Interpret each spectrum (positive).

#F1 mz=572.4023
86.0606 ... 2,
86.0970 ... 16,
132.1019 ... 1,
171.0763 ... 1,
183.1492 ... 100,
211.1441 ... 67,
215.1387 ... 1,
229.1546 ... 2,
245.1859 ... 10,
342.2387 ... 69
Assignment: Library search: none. Formula: undetermined. Small ions: 86.0970 C5H12N+. RT = 2.7 min

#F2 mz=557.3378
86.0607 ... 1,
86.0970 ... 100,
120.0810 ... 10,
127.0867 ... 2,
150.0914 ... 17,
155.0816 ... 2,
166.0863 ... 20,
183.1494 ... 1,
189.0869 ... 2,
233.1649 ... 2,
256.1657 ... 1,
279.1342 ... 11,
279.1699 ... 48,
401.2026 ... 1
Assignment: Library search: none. Tentative formulas, best first: C35H45N2O4+, score 0.53. If right, neutral C35H44N2O4, [M+H]+. Small ions: 150.0914 C9H12NO+, 120.0810 C8H10N+, 86.0970 C5H12N+. RT = 2.8 min

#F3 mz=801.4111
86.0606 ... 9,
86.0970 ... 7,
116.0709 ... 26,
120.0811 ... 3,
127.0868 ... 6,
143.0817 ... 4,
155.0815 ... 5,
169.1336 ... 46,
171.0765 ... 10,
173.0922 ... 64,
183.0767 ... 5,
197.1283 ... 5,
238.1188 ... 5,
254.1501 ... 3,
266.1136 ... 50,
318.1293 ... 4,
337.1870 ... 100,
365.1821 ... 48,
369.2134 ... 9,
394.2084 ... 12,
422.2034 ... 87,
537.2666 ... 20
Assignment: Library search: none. Formula: undetermined. Small ions: 173.0922 C7H13N2O3+, 171.0765 C7H11N2O3+, 169.1336 C9H17N2O+, 155.0815 C7H11N2O2+, 127.0868 C6H11N2O+, 116.0709 C5H10NO2+, 86.0970 C5H12N+, 86.0606 C4H8NO+. RT = 3.0 min

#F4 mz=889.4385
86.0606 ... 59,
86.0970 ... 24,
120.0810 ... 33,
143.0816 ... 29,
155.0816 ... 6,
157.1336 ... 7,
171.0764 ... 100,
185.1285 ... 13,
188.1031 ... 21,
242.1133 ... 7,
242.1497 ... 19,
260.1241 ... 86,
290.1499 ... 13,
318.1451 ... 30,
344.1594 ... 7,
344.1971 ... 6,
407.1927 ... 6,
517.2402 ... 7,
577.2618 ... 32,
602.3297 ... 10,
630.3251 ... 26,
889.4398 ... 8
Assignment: Ion formula probably C40H61N10O13+. RT = 3.0 min

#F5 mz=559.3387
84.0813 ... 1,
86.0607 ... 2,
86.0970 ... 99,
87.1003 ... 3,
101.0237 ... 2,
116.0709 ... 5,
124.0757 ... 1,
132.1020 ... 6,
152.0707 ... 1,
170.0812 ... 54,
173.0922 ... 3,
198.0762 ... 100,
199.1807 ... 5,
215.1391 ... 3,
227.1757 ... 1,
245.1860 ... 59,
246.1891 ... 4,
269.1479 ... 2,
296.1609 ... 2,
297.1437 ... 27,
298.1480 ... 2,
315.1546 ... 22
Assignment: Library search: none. Tentative formulas, best first: C31H47N2O7+, score 0.47. Small ions: 170.0812 C8H12NO3+, 132.1020 C6H14NO2+, 86.0970 C5H12N+. RT = 3.2 min

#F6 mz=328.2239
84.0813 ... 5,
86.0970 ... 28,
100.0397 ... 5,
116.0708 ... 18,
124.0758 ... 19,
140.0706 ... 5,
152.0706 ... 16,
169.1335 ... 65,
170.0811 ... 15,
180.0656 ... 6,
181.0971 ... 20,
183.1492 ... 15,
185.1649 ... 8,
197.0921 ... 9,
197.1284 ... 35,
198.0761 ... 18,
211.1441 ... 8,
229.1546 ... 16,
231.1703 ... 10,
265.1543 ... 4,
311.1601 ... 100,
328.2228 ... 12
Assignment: Likely formula C16H29N3O4 ([M+H]+, ion C16H30N3O4+). RT = 3.3 min

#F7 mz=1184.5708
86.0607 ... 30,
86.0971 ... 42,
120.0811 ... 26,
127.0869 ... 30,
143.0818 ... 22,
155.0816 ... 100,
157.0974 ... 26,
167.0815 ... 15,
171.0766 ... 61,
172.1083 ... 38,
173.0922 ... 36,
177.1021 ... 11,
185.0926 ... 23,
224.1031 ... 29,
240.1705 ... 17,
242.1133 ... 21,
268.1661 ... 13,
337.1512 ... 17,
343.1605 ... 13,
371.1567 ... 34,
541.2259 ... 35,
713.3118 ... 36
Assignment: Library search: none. Formula: undetermined. Small ions: 173.0922 C7H13N2O3+, 172.1083 C7H14N3O2+, 171.0766 C7H11N2O3+, 157.0974 C7H13N2O2+, 155.0816 C7H11N2O2+, 127.0869 C6H11N2O+, 86.0971 C5H12N+, 86.0607 C4H8NO+. RT = 3.4 min

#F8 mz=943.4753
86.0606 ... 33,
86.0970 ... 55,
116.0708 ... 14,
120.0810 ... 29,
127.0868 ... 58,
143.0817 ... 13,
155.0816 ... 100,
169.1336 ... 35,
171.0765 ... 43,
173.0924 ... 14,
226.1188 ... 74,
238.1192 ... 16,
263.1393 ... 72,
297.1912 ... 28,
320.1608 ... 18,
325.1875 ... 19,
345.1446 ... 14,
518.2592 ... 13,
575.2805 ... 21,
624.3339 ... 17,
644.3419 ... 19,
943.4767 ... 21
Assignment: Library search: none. Formula: undetermined. Small ions: 171.0765 C7H11N2O3+, 169.1336 C9H17N2O+, 155.0816 C7H11N2O2+, 127.0868 C6H11N2O+, 120.0810 C8H10N+, 116.0708 C5H10NO2+, 86.0970 C5H12N+, 86.0606 C4H8NO+. RT = 3.6 min

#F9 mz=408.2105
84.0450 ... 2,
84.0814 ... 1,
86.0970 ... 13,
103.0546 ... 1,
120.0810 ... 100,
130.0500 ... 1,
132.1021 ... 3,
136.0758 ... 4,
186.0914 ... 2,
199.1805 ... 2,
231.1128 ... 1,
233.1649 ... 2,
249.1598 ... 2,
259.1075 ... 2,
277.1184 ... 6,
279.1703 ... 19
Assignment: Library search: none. Formula: undetermined. Small ions: 120.0810 C8H10N+, 86.0970 C5H12N+. RT = 3.7 min

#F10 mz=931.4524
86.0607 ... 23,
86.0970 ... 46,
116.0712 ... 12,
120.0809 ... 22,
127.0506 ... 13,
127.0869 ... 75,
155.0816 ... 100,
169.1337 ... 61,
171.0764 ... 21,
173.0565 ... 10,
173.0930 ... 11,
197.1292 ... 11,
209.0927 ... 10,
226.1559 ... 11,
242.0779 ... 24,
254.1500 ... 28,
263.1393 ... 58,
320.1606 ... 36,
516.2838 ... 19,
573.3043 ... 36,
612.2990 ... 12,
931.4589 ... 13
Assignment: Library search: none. Formula: undetermined. Small ions: 171.0764 C7H11N2O3+, 169.1337 C9H17N2O+, 155.0816 C7H11N2O2+, 127.0869 C6H11N2O+, 127.0506 C5H7N2O2+, 120.0809 C8H10N+, 86.0970 C5H12N+, 86.0607 C4H8NO+. RT = 3.9 min

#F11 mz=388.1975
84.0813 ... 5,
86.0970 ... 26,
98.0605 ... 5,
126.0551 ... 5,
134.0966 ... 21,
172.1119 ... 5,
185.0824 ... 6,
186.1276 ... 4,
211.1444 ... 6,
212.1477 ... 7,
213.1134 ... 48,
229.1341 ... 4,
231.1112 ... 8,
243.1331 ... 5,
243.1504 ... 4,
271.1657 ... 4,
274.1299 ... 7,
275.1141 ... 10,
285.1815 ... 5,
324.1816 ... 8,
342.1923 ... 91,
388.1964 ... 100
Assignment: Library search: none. Formula: undetermined. Neutral losses: CH2O2 to 342.1923. Small ions: 172.1119 C12H14N+, 134.0966 C9H12N+, 126.0551 C6H8NO2+, 98.0605 C5H8NO+, 86.0970 C5H12N+, 84.0813 C5H10N+. RT = 4.1 min

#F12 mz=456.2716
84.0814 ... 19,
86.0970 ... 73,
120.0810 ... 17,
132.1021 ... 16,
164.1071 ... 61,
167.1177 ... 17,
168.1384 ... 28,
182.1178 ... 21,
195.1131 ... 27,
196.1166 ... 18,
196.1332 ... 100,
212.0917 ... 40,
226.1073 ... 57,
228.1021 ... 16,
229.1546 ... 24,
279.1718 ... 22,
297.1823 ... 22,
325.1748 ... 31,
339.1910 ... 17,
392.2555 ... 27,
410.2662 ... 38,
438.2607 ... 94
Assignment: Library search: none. Tentative formulas, best first: C22H38N3O7+, score 0.61. If right, neutral C22H37N3O7, [M+H]+. Neutral losses: H2O to 438.2607, CH2O2 to 410.2662, CH2O2 + H2O to 392.2555. Small ions: 168.1384 C10H18NO+, 164.1071 C10H14NO+, 132.1021 C6H14NO2+, 120.0810 C8H10N+, 86.0970 C5H12N+, 84.0814 C5H10N+. RT = 4.4 min

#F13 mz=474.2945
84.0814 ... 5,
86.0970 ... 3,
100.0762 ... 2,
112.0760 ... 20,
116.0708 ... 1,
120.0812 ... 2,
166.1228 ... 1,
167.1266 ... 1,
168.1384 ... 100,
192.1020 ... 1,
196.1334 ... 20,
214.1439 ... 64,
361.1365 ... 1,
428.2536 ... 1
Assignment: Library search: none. Formula: undetermined. Small ions: 168.1384 C10H18NO+, 112.0760 C6H10NO+. RT = 4.4 min

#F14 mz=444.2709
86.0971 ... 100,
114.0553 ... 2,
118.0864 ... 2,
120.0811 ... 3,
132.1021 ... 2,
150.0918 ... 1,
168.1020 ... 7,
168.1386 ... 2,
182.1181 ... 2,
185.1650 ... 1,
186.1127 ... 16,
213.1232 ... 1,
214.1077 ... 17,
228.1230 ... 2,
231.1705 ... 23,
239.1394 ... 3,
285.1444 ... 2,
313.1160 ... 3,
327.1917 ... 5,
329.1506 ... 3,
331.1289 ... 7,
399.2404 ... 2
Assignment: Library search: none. Tentative formulas, best first: C21H38N3O7+, score 0.32. Small ions: 86.0971 C5H12N+. RT = 4.4 min

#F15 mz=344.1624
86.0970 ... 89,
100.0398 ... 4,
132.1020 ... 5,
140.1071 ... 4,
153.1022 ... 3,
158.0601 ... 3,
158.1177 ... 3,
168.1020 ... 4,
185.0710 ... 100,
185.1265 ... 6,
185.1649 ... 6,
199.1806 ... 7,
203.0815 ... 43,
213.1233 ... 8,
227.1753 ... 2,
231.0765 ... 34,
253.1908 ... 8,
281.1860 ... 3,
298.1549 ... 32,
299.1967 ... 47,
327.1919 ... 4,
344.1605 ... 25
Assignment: Likely formula C18H21N3O4 ([M+H]+, ion C18H22N3O4+). RT = 4.5 min

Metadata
Mass spectrometer: Q Exactive
Run details: medium: iron-supplemented medium; extract: PPL SPE, acidified to pH 2; run type: medium control
Title: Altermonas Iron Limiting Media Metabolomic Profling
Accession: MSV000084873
